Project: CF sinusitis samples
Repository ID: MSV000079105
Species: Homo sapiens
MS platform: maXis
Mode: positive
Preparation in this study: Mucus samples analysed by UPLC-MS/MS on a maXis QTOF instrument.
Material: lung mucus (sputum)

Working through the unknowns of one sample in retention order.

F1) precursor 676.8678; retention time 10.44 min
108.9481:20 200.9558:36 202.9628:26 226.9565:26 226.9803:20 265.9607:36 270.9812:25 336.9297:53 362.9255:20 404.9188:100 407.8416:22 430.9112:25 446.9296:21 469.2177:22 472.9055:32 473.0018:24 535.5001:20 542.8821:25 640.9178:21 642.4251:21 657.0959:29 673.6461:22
Reads as inorganic or metal-containing ion. Estimated probability 0.65.

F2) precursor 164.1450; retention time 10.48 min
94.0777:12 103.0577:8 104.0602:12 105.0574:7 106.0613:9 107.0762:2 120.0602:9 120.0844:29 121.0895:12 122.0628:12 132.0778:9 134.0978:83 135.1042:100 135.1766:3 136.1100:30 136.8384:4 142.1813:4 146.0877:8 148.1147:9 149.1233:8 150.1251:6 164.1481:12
Likely formula C11H17N ([M+H]+, ion C11H18N+). This scan alone may not settle the call. Estimated probability 0.91.
Peaks: 134.0978 C9H12N+ (loss of C2H6) | 135.1042 C9H13N+•

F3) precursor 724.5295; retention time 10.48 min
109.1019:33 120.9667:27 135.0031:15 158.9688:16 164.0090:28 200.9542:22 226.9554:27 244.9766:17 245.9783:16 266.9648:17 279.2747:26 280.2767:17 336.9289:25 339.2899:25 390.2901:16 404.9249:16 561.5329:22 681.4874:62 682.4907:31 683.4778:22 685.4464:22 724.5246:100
Tentatively the lipid PE O-34:2 (C39H76NO7P, [M+Na]+).

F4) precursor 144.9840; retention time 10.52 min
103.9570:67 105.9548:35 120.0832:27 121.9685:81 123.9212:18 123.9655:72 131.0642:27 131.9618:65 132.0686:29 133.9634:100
Reads as inorganic or metal-containing ion. Estimated probability 0.80.

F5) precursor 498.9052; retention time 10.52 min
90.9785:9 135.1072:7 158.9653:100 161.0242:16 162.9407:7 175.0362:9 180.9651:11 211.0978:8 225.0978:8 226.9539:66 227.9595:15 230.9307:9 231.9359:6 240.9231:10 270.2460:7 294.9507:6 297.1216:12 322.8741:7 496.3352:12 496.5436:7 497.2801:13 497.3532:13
Reads as inorganic or metal-containing ion. This scan alone may not settle the call. Estimated probability 0.78.

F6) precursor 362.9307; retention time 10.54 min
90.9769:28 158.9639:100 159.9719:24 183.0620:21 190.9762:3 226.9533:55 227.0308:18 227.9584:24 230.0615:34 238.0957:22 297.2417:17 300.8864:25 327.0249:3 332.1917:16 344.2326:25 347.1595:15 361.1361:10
Reads as inorganic or metal-containing ion. This scan alone may not settle the call. Estimated probability 0.77.

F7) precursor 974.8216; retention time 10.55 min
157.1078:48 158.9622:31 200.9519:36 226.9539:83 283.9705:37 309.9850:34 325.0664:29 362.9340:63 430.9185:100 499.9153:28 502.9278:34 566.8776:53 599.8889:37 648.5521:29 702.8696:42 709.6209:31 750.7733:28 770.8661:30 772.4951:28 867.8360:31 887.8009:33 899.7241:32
Ion formula probably C63H108NO6+. Much of the strong signal is not assigned to this ion.

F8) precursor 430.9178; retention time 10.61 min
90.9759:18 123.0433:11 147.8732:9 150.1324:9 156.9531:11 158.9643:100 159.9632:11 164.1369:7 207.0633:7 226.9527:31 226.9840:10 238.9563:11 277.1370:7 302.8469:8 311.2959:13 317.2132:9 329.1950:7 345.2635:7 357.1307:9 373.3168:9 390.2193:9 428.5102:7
Reads as inorganic or metal-containing ion. This scan alone may not settle the call. Estimated probability 0.78.

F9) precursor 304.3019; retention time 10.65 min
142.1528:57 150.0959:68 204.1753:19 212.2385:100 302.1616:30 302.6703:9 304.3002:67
The ion is C21H38N+.

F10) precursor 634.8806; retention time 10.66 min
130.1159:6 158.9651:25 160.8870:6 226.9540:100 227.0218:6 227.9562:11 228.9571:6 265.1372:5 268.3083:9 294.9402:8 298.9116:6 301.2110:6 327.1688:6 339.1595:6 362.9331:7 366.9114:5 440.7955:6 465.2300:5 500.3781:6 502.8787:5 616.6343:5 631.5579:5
Reads as inorganic or metal-containing ion. This scan alone may not settle the call. Estimated probability 0.78.

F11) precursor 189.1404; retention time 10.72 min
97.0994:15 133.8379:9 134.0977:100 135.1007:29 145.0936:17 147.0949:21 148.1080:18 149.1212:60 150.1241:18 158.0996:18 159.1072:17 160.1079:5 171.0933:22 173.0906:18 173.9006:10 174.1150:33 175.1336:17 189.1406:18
Likely formula C12H16N2 ([M+H]+, ion C12H17N2+). Much of the strong signal is not assigned to this ion.

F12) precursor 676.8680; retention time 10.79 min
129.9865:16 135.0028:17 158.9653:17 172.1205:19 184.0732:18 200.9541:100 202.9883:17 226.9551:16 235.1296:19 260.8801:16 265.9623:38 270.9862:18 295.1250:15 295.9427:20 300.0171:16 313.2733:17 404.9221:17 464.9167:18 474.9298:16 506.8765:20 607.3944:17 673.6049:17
Reads as inorganic or metal-containing ion. Estimated probability 0.65.

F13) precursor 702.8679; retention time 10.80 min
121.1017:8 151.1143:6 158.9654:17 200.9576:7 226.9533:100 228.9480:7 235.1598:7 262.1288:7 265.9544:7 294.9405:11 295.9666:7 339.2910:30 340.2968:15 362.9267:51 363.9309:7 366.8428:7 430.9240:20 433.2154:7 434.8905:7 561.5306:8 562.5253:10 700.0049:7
No confident formula. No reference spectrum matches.

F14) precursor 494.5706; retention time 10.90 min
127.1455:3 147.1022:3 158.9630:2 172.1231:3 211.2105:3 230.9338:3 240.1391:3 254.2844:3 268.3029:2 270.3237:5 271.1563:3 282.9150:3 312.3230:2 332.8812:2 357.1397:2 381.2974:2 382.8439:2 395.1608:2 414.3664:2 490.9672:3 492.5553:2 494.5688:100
Ion formula probably C34H72N+. This scan alone may not settle the call.

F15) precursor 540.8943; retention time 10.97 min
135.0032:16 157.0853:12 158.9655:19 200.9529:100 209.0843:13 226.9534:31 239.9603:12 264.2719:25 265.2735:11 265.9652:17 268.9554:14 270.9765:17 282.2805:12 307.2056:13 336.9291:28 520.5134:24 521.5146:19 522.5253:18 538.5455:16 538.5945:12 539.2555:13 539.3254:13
Reads as inorganic or metal-containing ion. Estimated probability 0.65.

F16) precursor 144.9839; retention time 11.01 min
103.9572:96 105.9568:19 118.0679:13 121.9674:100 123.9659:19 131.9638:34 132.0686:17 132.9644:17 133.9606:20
Reads as inorganic or metal-containing ion. Estimated probability 0.80.

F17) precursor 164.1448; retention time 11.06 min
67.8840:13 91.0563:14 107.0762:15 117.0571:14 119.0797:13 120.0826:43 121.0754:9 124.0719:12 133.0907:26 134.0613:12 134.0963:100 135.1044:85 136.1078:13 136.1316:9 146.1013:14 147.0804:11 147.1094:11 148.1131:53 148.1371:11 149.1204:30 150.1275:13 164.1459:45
Likely formula C11H17N ([M+H]+, ion C11H18N+). Likely class: Pyridines and derivatives. This scan alone may not settle the call. Estimated probability 0.93.
Peaks: 134.0963 C9H12N+ (loss of C2H6) | 135.1044 C9H13N+• | 148.1131 C10H14N+ (loss of CH4) | 149.1204 C10H15N+• | 150.1275 C10H16N+ (loss of CH2) | 164.1459 C11H18N+ (precursor)

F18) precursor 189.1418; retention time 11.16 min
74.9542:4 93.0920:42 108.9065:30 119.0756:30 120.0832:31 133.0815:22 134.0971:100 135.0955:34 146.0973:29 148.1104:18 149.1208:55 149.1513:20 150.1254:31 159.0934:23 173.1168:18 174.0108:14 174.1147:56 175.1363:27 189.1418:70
No confident formula. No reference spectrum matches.

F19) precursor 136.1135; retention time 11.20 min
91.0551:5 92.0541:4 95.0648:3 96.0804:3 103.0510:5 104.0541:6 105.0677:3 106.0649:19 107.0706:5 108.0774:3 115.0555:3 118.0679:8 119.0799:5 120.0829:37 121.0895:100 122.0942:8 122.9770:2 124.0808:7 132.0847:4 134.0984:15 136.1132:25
No confident formula. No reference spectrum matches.

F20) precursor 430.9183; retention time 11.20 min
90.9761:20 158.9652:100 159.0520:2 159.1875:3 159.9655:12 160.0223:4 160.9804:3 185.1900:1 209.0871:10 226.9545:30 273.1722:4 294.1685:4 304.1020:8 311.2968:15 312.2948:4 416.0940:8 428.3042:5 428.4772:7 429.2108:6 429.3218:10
Reads as inorganic or metal-containing ion. Estimated probability 0.80.

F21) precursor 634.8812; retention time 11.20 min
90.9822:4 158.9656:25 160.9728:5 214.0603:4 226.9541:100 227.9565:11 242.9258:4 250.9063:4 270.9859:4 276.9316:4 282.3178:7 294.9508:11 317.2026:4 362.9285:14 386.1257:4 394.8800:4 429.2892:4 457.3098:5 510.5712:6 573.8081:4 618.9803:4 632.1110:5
Reads as inorganic or metal-containing ion. Estimated probability 0.65.

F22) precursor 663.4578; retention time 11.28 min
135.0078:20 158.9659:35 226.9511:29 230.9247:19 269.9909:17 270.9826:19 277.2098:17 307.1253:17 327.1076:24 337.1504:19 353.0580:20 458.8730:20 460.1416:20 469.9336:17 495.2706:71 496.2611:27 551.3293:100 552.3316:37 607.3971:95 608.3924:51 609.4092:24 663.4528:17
Tentatively Tris(2,4-di-tert-butylphenyl)phosphate, CC(C)(C)c1ccc(OP(=O)(Oc2ccc(C(C)(C)C)cc2C(C)(C)C)Oc2ccc(C(C)(C)C)cc2C(C)(C)C)c(C(C)(C)C)c1 or a related isomer (C42H63O4P, [M+H]+).
